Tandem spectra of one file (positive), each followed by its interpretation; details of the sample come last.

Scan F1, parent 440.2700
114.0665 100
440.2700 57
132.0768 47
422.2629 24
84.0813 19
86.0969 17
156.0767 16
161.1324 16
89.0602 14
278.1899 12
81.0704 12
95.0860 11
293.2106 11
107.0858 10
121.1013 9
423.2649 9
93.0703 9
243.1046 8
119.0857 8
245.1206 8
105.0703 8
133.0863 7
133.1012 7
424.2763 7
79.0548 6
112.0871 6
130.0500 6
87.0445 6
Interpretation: Low-mass fragments fit 161.1324 C12H17+, 156.0767 C6H10N3O2+, 133.1012 C10H13+, 133.0863 C6H13O3+, 130.0500 C5H8NO3+, 121.1013 C9H13+, 119.0857 C9H11+, 107.0858 C8H11+, 105.0703 C8H9+, 95.0860 C7H11+, 93.0703 C7H9+, 89.0602 C4H9O2+, 87.0445 C4H7O2+, 86.0969 C5H12N+, 84.0813 C5H10N+, 81.0704 C6H9+, 79.0548 C6H7+. It comes off at 3.4 min.

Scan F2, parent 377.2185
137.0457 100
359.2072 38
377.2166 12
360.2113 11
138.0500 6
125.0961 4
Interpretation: Formula candidates: C19H29N4O4+ (81% of fragment height). It comes off at 3.4 min.

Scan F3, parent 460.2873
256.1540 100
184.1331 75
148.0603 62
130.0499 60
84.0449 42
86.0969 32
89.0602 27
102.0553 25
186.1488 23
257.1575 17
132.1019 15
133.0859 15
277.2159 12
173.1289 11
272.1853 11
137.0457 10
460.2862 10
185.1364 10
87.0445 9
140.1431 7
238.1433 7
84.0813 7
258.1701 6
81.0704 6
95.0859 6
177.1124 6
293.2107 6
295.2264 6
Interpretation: Formula candidates: C23H42NO8+ (86% of fragment height). If C23H42NO8+: main product ions: 295.2264 C18H31O3+, 293.2107 C18H29O3+, 277.2159 C18H29O2+, 272.1853 C14H26NO4+, 258.1701 C13H24NO4+, 256.1540 C13H22NO4+, 238.1433 C13H20NO3+, 186.1488 C10H20NO2+, 184.1331 C10H18NO2+, 177.1124 C8H17O4+, 148.0603 C5H10NO4+, 140.1431 C9H18N+, 133.0859 C6H13O3+, 132.1019 C6H14NO2+, 130.0499 C5H8NO3+, 102.0553 C4H8NO2+, 95.0859 C7H11+, 89.0602 C4H9O2+, 87.0445 C4H7O2+, 86.0969 C5H12N+, 84.0813 C5H10N+, 84.0449 C4H6NO+, 81.0704 C6H9+. It comes off at 3.4 min.

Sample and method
Sample origin: Homo sapiens
Acquired on: Q Exactive
Preparation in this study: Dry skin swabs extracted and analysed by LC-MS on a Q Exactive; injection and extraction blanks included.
Material: skin swab, left hip (dry swab)
Time: 16 days since placement
Clinical group: post rupture
Data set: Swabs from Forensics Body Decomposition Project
